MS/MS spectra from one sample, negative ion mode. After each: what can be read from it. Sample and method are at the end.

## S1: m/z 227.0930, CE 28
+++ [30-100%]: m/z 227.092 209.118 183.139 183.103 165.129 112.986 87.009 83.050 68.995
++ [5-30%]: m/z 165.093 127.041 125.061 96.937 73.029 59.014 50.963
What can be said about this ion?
Ion formula probably C11H15O5-. The spectrum may be mixed. Retention time: 10.8 min.

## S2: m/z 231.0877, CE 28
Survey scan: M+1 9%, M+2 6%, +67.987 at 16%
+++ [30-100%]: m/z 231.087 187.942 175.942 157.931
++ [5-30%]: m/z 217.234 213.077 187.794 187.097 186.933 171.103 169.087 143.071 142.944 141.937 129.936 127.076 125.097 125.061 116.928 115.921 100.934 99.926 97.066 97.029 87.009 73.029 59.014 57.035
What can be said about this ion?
Ion formula probably C10H15O6-. This spectrum alone may not be enough to confirm it. Retention time: 10.9 min.

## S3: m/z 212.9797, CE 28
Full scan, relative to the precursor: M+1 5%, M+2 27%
+++ [30-100%]: m/z 168.990 [C3F7-]
++ [5-30%]: m/z 180.859
What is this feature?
Tentatively PFBA, O=C(O)C(F)(F)C(F)(F)C(F)(F)F (C4HF7O2, [M-H]-). Likely class: Alkyl halides. Retention time: 11.0 min.
Chance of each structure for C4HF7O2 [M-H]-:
PFBA, O=C(O)C(F)(F)C(F)(F)C(F)(F)F (0.58)
something else (0.42)

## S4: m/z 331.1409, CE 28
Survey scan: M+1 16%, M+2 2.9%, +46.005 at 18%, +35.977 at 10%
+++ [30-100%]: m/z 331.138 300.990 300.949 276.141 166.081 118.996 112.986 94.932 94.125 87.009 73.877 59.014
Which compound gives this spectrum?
Ion formula C15H23O8-; adduct and structure open. This scan alone may not settle the call. Retention time: 10.9 min.

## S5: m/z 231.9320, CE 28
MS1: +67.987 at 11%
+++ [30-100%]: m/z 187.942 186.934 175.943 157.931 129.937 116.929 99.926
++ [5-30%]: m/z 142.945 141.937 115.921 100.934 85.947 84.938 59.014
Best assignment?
Likely inorganic or metal-containing ion. Retention time: 10.9 min.

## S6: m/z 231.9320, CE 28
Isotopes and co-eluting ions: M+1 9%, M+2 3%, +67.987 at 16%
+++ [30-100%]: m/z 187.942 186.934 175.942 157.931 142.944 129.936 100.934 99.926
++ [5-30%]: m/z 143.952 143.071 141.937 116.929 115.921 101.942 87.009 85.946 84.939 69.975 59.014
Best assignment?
Likely inorganic or metal-containing ion. Retention time: 11.0 min.

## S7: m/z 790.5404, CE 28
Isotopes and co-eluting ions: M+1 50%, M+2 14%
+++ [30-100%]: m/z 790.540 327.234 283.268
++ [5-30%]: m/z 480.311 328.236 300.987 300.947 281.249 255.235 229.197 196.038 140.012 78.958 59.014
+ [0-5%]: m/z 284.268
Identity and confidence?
Ion formula C45H77NO8P-; adduct and structure open. Retention time: 10.9 min.

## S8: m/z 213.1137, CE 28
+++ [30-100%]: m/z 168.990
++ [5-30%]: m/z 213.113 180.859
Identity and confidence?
Ion formula probably C11H17O4-. This ion alone may not settle the call. Much of the strong signal is not assigned to this ion. The spectrum may be mixed. Retention time: 11.0 min.

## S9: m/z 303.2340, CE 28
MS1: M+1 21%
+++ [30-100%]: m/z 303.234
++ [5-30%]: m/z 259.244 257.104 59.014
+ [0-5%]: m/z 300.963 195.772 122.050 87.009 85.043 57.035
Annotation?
Ion formula C20H31O2-; adduct and structure open. This scan alone may not settle the call. Retention time: 10.9 min.

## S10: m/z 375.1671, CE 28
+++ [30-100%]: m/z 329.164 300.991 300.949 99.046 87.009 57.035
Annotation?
Ion formula probably C17H27O9-. This scan alone may not settle the call. The spectrum may be mixed. Retention time: 11.0 min.

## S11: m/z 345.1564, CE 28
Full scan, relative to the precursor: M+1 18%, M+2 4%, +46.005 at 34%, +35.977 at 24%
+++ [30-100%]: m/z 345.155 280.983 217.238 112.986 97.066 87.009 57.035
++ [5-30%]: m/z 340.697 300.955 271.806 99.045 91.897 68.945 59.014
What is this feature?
Ion formula probably C16H25O8-. This scan alone may not settle the call. Retention time: 11.0 min.

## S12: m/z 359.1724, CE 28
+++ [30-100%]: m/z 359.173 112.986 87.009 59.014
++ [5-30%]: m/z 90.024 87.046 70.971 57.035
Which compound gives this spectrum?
Fragments with one fitting formula: 87.046 C4H7O2-, 87.009 C3H3O3-, 59.014 C2H3O2-, 57.035 C3H5O-. No confident formula. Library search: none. The spectrum may be mixed. Retention time: 11.0 min.

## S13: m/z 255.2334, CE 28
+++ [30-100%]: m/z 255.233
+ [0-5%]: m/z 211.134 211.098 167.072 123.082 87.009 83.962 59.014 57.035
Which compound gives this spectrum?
Ion C16H31O2-, likely [M-H]- of C16H32O2; structure open. The spectrum may be mixed. Retention time: 11.0 min.

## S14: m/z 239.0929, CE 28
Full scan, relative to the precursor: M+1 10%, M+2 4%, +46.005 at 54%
+++ [30-100%]: m/z 239.093 [C12H15O5- precursor] 195.140 135.082 [C9H11O-]
++ [5-30%]: m/z 195.102 [C11H15O3-] 177.092 [C11H13O2-] 151.113 [C10H15O-] 111.045 [C6H7O2-] 73.044 68.009 59.014 [C2H3O2-] 57.035 [C3H5O-] 56.949 52.948
What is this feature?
Ion C12H15O5-, likely [M-H]- of C12H16O5; structure open. Retention time: 10.9 min.
Chance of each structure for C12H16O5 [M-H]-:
CMPF, CCCc1oc(CCC(=O)O)c(C(=O)O)c1C (0.29)
3,4-dimethyl-5-carboxyethyl-2-furanpropanoic acid, Cc1c(CCC(=O)O)oc(CCC(=O)O)c1C (0.04)
something else (0.67)

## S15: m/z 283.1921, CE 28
+++ [30-100%]: m/z 283.191 [C16H27O4- precursor] 239.202 [C15H27O2-]
++ [5-30%]: m/z 265.181 [C16H25O3-] 239.164 83.050 [C5H7O-] 57.035 [C3H5O-]
+ [0-5%]: m/z 239.130 106.044 97.066 [C6H9O-] 75.057 59.014 [C2H3O2-]
Best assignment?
Ion C16H27O4-, likely [M-H]- of C16H28O4; structure open. The spectrum may be mixed. Retention time: 11.0 min.

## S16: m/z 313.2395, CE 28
+++ [30-100%]: m/z 313.239 [C18H33O4- precursor] 75.008 [C2H3O3-]
++ [5-30%]: m/z 300.947 295.228 [C18H31O3-] 267.229 255.233 [C16H31O2-] 255.197 [C15H27O3-] 87.009 [C3H3O3-] 61.962 59.014 [C2H3O2-] 57.035 [C3H5O-]
What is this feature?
Ion formula probably C18H33O4-. The spectrum may be mixed. Retention time: 10.9 min.

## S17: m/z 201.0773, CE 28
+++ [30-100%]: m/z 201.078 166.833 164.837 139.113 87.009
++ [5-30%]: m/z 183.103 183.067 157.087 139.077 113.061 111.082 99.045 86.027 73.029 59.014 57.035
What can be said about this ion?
Ion formula probably C9H13O5-. This spectrum alone may not be enough to confirm it. The spectrum may be mixed. Retention time: 10.9 min.

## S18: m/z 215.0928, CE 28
+++ [30-100%]: m/z 215.092 [C10H15O5- precursor] 182.860 171.103 [C9H15O3-] 153.129 106.981 80.965
++ [5-30%]: m/z 197.118 160.965 153.092 [C9H13O2-] 153.055 [C8H9O3-] 127.077 [C7H11O2-] 125.097 [C8H13O-] 113.061 [C6H9O2-] 111.081 [C7H11O-] 111.046 [C6H7O2-] 101.911 95.051 [C6H7O-] 87.009 [C3H3O3-] 73.029 [C3H5O2-] 71.013 [C3H3O2-] 69.034 [C4H5O-] 59.014 [C2H3O2-] 57.035 [C3H5O-]
Which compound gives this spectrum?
Ion formula C10H15O5-; adduct and structure open. The spectrum may be mixed. Retention time: 10.9 min.

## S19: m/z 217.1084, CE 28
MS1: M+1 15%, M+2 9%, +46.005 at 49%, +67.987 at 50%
+++ [30-100%]: m/z 217.108 [C10H17O5- precursor] 184.859 97.066 [C6H9O-] 87.009 [C3H3O3-]
++ [5-30%]: m/z 188.911 173.083 [C8H13O4-] 159.067 [C7H11O4-] 157.052 [C7H9O4-] 145.092 113.061 [C6H9O2-] 101.024 [C4H5O3-] 73.029 [C3H5O2-] 59.014 [C2H3O2-] 57.035 [C3H5O-]
What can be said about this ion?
Ion formula C10H17O5-; adduct and structure open. Retention time: 10.8 min.

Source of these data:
Species: Mus musculus
Mass spectrometer: Thermo Q Exactive HF hybrid Orbitrap
Medium: standard chow diet
Material: liver
Dataset: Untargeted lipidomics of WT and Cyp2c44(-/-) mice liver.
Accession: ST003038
